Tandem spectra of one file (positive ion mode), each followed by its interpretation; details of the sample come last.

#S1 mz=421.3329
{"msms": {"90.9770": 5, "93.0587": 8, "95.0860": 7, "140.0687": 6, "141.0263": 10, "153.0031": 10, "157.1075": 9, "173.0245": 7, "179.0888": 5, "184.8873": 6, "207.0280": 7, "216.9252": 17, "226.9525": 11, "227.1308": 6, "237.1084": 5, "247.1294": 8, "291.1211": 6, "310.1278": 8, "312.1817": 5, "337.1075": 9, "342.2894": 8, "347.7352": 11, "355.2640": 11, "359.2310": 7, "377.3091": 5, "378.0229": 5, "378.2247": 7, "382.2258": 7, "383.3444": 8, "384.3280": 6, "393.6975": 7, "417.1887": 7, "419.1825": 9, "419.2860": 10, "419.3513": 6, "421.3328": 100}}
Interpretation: Best ion formula, uncertain: C26H45O4+. This scan alone may not settle the call. Retention time: 8.1 min.

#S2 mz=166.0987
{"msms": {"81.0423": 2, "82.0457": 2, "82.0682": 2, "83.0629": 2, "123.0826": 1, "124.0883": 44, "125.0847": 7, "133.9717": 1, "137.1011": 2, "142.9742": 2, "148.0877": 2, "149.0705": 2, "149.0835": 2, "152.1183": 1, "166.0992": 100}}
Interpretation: Best ion formula, uncertain: C8H12N3O+. This scan alone may not settle the call. Retention time: 8.2 min.

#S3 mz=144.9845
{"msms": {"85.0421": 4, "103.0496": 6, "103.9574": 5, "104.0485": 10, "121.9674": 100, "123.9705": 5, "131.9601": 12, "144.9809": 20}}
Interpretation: Likely inorganic or metal-containing ion. This scan alone may not settle the call. Retention time: 8.0 min.

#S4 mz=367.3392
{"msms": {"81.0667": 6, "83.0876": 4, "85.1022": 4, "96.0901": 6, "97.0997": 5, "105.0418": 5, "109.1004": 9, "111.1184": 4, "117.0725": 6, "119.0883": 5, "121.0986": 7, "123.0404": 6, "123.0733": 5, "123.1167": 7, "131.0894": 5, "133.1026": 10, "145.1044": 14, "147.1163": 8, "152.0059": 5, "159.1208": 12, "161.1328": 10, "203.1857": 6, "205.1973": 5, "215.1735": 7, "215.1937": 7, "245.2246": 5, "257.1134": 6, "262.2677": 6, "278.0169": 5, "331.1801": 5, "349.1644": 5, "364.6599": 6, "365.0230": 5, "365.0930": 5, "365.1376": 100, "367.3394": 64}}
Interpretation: Low-mass fragments fit 161.1328 C12H17+, 147.1163 C11H15+, 123.1167 C9H15+. No confident formula. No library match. Retention time: 7.8 min.

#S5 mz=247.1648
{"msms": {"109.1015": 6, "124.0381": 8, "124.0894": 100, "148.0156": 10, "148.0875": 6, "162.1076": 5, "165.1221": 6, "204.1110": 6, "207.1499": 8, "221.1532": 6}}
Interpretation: Low-mass fragments fit 109.1015 C8H13+. Ranked ion formulas (unconfirmed): C11H23N2O4+ (score 0.17, explains 45%). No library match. Retention time: 7.9 min.

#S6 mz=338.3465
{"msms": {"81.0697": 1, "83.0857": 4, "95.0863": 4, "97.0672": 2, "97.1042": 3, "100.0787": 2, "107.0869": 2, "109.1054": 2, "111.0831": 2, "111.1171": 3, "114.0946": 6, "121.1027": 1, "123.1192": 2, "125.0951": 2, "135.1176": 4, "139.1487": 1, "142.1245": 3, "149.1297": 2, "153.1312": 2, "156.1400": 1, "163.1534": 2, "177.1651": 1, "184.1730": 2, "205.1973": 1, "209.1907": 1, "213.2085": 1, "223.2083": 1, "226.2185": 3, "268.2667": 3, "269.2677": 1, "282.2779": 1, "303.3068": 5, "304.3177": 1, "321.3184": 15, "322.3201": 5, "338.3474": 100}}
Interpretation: Low-mass fragments fit 135.1176 C10H15+, 111.1171 C8H15+, 95.0863 C7H11+, 83.0857 C6H11+, 81.0697 C6H9+. No confident formula. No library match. Retention time: 8.3 min.

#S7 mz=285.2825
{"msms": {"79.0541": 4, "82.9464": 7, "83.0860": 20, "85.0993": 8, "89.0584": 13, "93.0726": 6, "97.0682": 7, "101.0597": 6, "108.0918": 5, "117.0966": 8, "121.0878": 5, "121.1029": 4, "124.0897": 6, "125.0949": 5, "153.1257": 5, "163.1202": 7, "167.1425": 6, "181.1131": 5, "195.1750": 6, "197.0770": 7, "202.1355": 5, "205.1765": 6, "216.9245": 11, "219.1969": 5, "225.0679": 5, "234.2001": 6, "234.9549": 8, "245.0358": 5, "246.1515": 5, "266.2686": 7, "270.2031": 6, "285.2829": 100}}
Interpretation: Low-mass fragments fit 83.0860 C6H11+, 79.0541 C6H7+. No confident formula. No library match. Retention time: 8.0 min.

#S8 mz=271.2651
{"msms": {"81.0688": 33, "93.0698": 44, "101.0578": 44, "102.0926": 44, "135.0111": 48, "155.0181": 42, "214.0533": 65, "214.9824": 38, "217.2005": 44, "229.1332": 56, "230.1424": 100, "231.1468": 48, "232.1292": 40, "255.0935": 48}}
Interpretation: Best ion formula, uncertain: C17H35O2+. This scan alone may not settle the call. Retention time: 7.8 min.

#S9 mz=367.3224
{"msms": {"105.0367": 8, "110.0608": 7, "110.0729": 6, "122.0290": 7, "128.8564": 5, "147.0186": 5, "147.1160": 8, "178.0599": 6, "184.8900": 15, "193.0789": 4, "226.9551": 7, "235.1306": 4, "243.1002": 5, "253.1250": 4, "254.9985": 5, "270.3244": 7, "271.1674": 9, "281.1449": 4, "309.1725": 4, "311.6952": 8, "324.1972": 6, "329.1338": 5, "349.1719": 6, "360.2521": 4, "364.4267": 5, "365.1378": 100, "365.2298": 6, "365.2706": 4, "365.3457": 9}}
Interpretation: Best ion formula, uncertain: C23H43O3+. This scan alone may not settle the call. Retention time: 8.1 min.

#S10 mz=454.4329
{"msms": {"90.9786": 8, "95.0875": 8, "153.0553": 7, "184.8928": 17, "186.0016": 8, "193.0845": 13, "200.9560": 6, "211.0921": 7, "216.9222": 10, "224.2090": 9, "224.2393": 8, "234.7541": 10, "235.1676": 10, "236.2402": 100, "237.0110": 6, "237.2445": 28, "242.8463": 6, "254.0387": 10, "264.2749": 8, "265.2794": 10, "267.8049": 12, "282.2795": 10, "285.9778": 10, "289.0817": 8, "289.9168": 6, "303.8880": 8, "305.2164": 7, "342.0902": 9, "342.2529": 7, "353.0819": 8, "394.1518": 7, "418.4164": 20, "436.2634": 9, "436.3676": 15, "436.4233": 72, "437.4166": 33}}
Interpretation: Neutral losses: H2O to 436.4233. Low-mass fragments fit 153.0553 C8H9O3+. No confident formula. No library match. Retention time: 8.2 min.

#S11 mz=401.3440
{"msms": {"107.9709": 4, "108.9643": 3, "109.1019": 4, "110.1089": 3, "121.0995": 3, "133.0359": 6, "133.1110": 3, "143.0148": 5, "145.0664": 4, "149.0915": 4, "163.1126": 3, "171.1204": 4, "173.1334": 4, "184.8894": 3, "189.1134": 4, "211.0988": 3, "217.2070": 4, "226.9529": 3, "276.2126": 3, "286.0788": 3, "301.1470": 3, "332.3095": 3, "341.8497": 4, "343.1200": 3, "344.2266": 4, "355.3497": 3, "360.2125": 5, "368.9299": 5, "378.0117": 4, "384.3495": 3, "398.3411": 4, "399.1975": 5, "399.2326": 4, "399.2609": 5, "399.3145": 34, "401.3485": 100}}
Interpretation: Low-mass fragments fit 173.1334 C13H17+, 163.1126 C11H15O+, 149.0915 C5H13N2O3+, 109.1019 C8H13+. No confident formula. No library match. Retention time: 8.0 min.

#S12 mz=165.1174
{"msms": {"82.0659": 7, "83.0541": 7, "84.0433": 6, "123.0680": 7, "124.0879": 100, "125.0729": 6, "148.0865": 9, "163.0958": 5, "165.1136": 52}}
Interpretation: No confident formula. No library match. Retention time: 7.8 min.

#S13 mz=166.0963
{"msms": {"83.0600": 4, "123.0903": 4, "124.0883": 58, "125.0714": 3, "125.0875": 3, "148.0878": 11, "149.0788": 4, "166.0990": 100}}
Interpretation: Likely formula C8H11N3O ([M+H]+, ion C8H12N3O+). Retention time: 7.7 min.

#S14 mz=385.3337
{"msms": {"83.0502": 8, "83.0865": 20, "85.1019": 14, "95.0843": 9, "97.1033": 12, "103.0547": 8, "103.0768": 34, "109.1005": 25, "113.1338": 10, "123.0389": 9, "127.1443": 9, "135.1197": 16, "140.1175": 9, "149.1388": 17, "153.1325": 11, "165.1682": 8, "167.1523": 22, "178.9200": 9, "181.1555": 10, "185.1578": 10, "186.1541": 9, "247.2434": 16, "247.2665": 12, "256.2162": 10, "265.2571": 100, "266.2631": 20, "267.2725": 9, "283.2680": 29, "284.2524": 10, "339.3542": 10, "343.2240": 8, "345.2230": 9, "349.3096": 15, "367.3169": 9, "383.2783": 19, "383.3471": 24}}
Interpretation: The ion is C23H45O4+. This scan alone may not settle the call. Much of the strong signal is not assigned to this ion. Retention time: 7.9 min.

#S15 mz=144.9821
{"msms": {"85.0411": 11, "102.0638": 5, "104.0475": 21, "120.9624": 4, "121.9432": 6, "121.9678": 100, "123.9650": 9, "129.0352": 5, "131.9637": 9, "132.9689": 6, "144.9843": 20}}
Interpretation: Likely inorganic or metal-containing ion. Retention time: 8.0 min.

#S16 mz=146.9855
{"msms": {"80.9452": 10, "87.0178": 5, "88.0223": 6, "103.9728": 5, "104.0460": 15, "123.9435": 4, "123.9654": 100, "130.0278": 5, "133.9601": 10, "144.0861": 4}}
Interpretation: Likely inorganic or metal-containing ion. Retention time: 8.4 min.

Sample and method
Species: Homo sapiens
MS platform: impact
Study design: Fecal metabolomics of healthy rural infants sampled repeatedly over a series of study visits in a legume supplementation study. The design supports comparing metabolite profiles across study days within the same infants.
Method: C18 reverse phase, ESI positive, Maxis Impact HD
Clinical group: healthy
Time: day 2
Extract: ethanol-water (9:1)
Material: feces
Study: Malawi Legume Study
Keywords: Stool, metabolomics
